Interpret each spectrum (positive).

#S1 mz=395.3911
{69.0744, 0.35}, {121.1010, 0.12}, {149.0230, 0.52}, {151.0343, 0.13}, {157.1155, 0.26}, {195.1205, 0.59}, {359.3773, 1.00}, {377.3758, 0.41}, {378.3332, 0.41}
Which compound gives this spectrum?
Tentative composition C26H51O2+. This scan alone may not settle the call. Eluted at 3.7 min.

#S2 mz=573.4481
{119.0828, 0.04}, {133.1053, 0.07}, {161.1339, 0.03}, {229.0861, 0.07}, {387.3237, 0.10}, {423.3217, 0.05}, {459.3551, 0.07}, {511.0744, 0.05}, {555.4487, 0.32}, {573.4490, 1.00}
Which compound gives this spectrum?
Tentative composition C36H61O5+. This scan alone may not settle the call. Eluted at 3.5 min.

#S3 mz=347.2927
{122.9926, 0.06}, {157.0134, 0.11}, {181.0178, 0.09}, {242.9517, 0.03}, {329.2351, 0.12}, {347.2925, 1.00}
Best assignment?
Tentative composition C21H40NaO2+. Another ion of the same compound would help confirm this. Eluted at 4.1 min.

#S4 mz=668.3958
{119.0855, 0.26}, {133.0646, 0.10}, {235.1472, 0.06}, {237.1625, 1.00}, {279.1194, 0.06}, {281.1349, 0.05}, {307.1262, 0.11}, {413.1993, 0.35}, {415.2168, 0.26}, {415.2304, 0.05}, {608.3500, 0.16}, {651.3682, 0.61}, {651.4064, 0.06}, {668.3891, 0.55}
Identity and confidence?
Losses from the precursor: NH3 to 651.3682. Small ions: 119.0855 C9H11+. Eluted at 4.1 min.

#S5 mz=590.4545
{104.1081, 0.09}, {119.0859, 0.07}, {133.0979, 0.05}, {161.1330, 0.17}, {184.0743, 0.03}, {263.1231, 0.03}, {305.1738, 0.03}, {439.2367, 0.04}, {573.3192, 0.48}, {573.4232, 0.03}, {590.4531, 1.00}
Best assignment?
Tentative composition C32H65NO6P+. Eluted at 4.1 min.

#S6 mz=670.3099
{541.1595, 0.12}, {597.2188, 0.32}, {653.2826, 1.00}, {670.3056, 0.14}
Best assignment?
Candidate ion formulas, none certain: C32H48NO14+ 0.31. Losses from the precursor: NH3 to 653.2826. Eluted at 3.7 min.

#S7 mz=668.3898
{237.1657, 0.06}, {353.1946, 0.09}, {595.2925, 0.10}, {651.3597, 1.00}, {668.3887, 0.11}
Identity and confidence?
Candidate ion formulas, none certain: C37H54N3O8+ 0.21. Eluted at 3.8 min.

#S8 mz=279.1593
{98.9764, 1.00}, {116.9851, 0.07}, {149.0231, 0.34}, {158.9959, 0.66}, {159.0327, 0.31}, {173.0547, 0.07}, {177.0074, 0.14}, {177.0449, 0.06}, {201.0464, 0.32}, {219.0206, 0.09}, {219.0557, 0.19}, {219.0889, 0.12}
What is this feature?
Probably not a sample metabolite as such: calcium adduct ion, CaC10H27N2O4+. Confidence 0.73. Eluted at 4.0 min.

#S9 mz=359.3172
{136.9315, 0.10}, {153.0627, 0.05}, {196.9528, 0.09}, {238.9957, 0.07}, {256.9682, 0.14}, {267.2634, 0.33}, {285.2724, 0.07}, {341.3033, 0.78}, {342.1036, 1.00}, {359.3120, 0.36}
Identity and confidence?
Composition C21H43O4+; not identified further. Some main peaks are unassigned, so the spectrum may be mixed. Eluted at 3.6 min.

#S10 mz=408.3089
{149.0237, 1.00} C8H5O3+, {167.0339, 0.13} C8H7O4+, {279.1596, 0.09} C16H23O4+ (loss of C8H19N), {391.2849, 0.33} C24H39O4+ (loss of NH3)
Which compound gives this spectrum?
Ion C24H42NO4+, likely [M+NH4]+ of C24H38O4; structure open. Class: Benzene and substituted derivatives. Confidence 0.87. Eluted at 4.1 min.
Structure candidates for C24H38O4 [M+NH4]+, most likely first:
- 30% Bis(2-ethylhexyl) terephthalate, CCCCC(CC)COC(=O)c1ccc(C(=O)OCC(CC)CCCC)cc1
- 9% bis(2-ethylhexyl) benzene-1,3-dicarboxylate, CCCCC(CC)COC(=O)c1cccc(C(=O)OCC(CC)CCCC)c1
- 6% dioctyl benzene-1,4-dicarboxylate, CCCCCCCCOC(=O)c1ccc(C(=O)OCCCCCCCC)cc1
- 4% bis(6-methylheptyl) benzene-1,3-dicarboxylate, CC(C)CCCCCOC(=O)c1cccc(C(=O)OCCCCCC(C)C)c1
- 4% dioctyl benzene-1,3-dicarboxylate, CCCCCCCCOC(=O)c1cccc(C(=O)OCCCCCCCC)c1
- 47% something else

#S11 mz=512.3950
{317.3179, 0.14}, {323.3333, 0.12} C22H43O+ (loss of C7H11NO5), {335.3303, 0.13} C23H43O+ (loss of C6H11NO5), {363.3266, 0.19} C24H43O2+ (loss of C5H11NO4), {379.3560, 0.60} C25H47O2+ (loss of C4H7NO4), {381.3354, 0.14} C24H45O3+ (loss of C5H9NO3), {407.3523, 0.20} C26H47O3+ (loss of C3H7NO3), {421.3680, 0.86} C27H49O3+ (loss of C2H5NO3), {431.3526, 0.23} C28H47O3+ (loss of CH7NO3), {449.3643, 0.42} C28H49O4+ (loss of CH5NO2), {467.3753, 0.57} C28H51O5+ (loss of CH3NO), {477.3603, 0.44} C29H49O5+ (loss of H2O + NH3), {495.3697, 0.60} C29H51O6+ (loss of NH3), {512.3952, 1.00} C29H54NO6+ (precursor)
Which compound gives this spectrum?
Ion C29H54NO6+, likely [M+NH4]+ of C29H50O6; structure open. Confidence 0.87. Eluted at 3.9 min.

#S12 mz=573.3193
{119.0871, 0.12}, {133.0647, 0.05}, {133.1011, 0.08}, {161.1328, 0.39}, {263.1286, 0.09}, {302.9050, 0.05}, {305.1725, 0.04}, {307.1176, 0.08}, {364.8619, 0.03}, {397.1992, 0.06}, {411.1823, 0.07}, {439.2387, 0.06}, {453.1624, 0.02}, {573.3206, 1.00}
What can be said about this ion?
Small ions: 161.1328 C12H17+, 133.1011 C10H13+. Eluted at 3.9 min.

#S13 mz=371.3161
{59.0696, 0.09}, {101.0560, 0.30}, {101.0736, 0.09}, {111.0434, 0.45} C6H7O2+, {129.0553, 1.00} C6H9O3+, {147.0605, 0.10}, {241.1848, 0.73}, {259.1905, 0.24} C14H27O4+ (loss of C8H16), {268.9824, 0.20}, {285.0048, 0.17}, {298.9940, 0.09}, {355.0635, 0.10}, {355.0835, 0.13}, {371.3130, 0.55} C22H43O4+ (precursor)
What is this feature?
Composition C22H43O4+; not identified further. This scan alone may not settle the call. Confidence 0.96. Eluted at 3.5 min.

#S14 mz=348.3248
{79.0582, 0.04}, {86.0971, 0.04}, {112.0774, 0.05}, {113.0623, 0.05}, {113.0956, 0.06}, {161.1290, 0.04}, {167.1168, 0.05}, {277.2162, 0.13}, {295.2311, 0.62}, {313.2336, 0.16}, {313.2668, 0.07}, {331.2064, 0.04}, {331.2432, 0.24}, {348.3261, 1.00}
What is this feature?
Tentative composition C23H42NO+. Some main peaks are unassigned, so the spectrum may be mixed. Eluted at 4.1 min.

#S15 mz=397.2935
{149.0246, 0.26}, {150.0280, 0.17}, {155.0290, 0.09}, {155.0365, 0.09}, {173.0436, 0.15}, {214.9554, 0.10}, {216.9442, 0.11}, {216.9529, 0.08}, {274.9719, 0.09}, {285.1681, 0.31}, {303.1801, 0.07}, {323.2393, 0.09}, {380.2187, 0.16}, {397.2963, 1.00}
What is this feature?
No annotation. Eluted at 3.9 min.

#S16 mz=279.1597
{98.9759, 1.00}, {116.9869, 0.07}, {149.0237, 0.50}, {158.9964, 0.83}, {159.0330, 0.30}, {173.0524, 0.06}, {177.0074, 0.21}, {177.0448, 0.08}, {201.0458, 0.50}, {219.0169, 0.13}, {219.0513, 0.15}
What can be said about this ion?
Probably not a sample metabolite as such: calcium adduct ion, CaC10H27N2O4+. Confidence 0.73. Eluted at 3.6 min.

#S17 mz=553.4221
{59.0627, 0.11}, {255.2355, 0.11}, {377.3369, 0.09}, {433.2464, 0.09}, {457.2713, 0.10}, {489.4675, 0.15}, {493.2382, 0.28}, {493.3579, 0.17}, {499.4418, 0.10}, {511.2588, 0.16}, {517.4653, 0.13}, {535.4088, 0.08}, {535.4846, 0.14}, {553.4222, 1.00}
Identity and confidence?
Tentative composition C31H57N2O6+. Another ion of the same compound would help confirm this. Eluted at 4.0 min.

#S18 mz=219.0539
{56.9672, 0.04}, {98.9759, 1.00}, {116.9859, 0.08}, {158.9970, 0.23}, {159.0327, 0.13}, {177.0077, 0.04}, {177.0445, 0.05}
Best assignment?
Reads as metal adduct ion. Confidence 0.60. Eluted at 3.9 min.

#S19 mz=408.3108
{149.0235, 1.00} C8H5O3+, {167.0341, 0.14} C8H7O4+, {279.1595, 0.08} C16H23O4+ (loss of C8H19N), {391.2845, 0.34} C24H39O4+ (loss of NH3)
Best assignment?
Ion C24H42NO4+, likely [M+NH4]+ of C24H38O4; structure open. Class: Benzene and substituted derivatives. Confidence 0.87. Eluted at 3.7 min.
Structure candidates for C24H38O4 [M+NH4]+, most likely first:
- 30% Bis(2-ethylhexyl) terephthalate, CCCCC(CC)COC(=O)c1ccc(C(=O)OCC(CC)CCCC)cc1
- 9% bis(2-ethylhexyl) benzene-1,3-dicarboxylate, CCCCC(CC)COC(=O)c1cccc(C(=O)OCC(CC)CCCC)c1
- 6% dioctyl benzene-1,4-dicarboxylate, CCCCCCCCOC(=O)c1ccc(C(=O)OCCCCCCCC)cc1
- 4% bis(6-methylheptyl) benzene-1,3-dicarboxylate, CC(C)CCCCCOC(=O)c1cccc(C(=O)OCCCCCC(C)C)c1
- 4% dioctyl benzene-1,3-dicarboxylate, CCCCCCCCOC(=O)c1cccc(C(=O)OCCCCCCCC)c1
- 47% something else

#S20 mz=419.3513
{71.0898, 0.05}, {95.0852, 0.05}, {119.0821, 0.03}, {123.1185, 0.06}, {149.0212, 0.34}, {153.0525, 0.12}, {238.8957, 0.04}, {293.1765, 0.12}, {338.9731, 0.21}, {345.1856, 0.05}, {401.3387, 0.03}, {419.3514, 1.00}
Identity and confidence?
Tentative composition C27H47O3+. Eluted at 3.6 min.

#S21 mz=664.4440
{161.1321, 0.41} C12H17+, {201.1254, 0.07}, {203.1434, 0.05} C14H19O+, {255.1410, 0.06}, {265.2523, 0.08} C18H33O+, {283.1353, 0.08}, {283.2692, 0.06}, {301.1399, 0.10}, {329.1371, 0.08} C19H21O5+, {347.1505, 0.20} C19H23O6+, {365.1653, 0.05}, {629.4050, 1.00} C37H57O8+ (loss of H2O + NH3), {647.4239, 0.12}, {664.4417, 0.88} C37H62NO9+ (precursor)
Annotation?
Tentative composition C37H62NO9+. Confidence 0.64. Eluted at 3.7 min.

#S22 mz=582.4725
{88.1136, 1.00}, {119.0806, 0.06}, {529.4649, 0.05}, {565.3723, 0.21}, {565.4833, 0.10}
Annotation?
Tentative composition C34H64NO6+. This scan alone may not settle the call. Eluted at 3.9 min.

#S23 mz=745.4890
{163.1118, 0.04} C11H15O+, {219.1747, 1.00} C15H23O+, {728.4623, 0.14} C44H62N3O6+ (loss of NH3), {745.4905, 0.74} C44H65N4O6+ (precursor)
Which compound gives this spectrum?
[M+NH4]+ of C44H61N3O6; best candidate, uncertain: CC(C)(C)c1cc(Cn2c(=O)n(Cc3cc(C(C)(C)C)c(O)c(C(C)(C)C)c3)c(=O)n(Cc3cc(C(C)(C)C)c(O)c(C(C)(C)C)c3)c2=O)ccc1O. Class: Benzene and substituted derivatives. Confidence 0.67. Eluted at 4.3 min.
Structure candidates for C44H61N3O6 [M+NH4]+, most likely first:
- 67% CC(C)(C)c1cc(Cn2c(=O)n(Cc3cc(C(C)(C)C)c(O)c(C(C)(C)C)c3)c(=O)n(Cc3cc(C(C)(C)C)c(O)c(C(C)(C)C)c3)c2=O)ccc1O
- 33% something else

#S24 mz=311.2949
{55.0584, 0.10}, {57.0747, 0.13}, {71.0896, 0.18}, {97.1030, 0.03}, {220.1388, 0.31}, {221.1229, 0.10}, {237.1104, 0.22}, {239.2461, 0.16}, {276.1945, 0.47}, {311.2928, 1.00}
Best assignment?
Composition C20H39O2+; not identified further. This scan alone may not settle the call. Eluted at 4.0 min.

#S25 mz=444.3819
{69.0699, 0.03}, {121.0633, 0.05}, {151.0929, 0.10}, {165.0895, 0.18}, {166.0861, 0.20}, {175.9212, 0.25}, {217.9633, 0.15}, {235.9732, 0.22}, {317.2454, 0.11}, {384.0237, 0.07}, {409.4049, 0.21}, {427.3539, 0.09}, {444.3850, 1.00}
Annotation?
Tentative composition C29H50NO2+. This scan alone may not settle the call. Eluted at 4.1 min.

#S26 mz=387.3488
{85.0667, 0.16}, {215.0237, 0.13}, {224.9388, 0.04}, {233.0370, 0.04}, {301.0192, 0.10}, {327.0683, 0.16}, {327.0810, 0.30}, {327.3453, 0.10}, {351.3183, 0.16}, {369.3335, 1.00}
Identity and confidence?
Tentative composition C23H47O4+. This scan alone may not settle the call. Eluted at 4.1 min.

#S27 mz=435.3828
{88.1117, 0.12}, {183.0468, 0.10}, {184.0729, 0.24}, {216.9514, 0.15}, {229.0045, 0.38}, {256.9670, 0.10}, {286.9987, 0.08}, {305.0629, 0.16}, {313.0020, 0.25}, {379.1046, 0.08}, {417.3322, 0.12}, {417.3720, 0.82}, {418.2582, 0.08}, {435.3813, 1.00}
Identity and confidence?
Tentative composition C28H51O3+. Eluted at 4.0 min.

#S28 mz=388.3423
{71.0863, 0.04} C5H11+, {83.0511, 0.08}, {89.0622, 0.05}, {101.0607, 0.11} C5H9O2+, {111.0454, 0.21}, {129.0551, 0.77} C6H9O3+, {133.0831, 0.07}, {147.0665, 0.25}, {241.1786, 0.18}, {259.1903, 0.27} C14H27O4+ (loss of C8H19N), {309.2809, 0.27} C20H37O2+ (loss of C2H9NO2), {371.2335, 0.22}, {371.3174, 1.00} C22H43O4+ (loss of NH3)
What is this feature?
Likely Di(2-ethylhexyl) adipate, CCCCC(CC)COC(=O)CCCCC(=O)OCC(CC)CCCC or a close isomer (C22H42O4, [M+NH4]+). Class: Fatty Acyls. Confidence 0.72. Eluted at 3.5 min.
Structure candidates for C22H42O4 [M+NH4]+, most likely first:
- 42% Di(2-ethylhexyl) adipate, CCCCC(CC)COC(=O)CCCCC(=O)OCC(CC)CCCC
- 7% Dioctyl adipate, CCCCCCCCOC(=O)CCCCC(=O)OCCCCCCCC
- 51% something else

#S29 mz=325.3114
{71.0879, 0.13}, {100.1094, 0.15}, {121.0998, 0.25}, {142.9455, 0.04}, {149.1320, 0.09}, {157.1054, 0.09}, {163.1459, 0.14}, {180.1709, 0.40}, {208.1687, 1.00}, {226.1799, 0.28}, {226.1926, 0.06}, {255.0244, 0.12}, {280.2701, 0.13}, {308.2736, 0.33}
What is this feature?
Tentative composition C21H41O2+. Another ion of the same compound would help confirm this. Eluted at 4.1 min.

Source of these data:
Organism or sample type: Homo sapiens
Time: visit 1
Clinical group: metabolic syndrome
Material: plasma
Dataset: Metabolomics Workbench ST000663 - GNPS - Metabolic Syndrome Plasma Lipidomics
